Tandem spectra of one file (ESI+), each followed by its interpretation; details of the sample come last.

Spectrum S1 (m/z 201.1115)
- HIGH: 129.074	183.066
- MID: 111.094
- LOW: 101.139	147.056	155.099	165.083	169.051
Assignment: Ion formula probably C10H17O4+. A better scan would help confirm this. Much of the strong signal is not assigned to this ion. Observed at 331 s.

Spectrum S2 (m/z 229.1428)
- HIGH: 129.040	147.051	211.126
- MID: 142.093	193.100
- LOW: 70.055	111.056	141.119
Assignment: Ion formula probably C12H21O4+. A better scan would help confirm this. Much of the strong signal is not assigned to this ion. Observed at 330 s.

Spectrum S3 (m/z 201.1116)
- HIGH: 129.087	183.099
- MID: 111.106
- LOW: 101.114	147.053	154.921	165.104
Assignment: Ion formula probably C10H17O4+. A better scan would help confirm this. Much of the strong signal is not assigned to this ion. Observed at 330 s.

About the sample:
Species: Homo sapiens
Mass spectrometer: LTQ Orbitrap Velos (Thermo Scientific)
This injection: material: maternal plasma
Study: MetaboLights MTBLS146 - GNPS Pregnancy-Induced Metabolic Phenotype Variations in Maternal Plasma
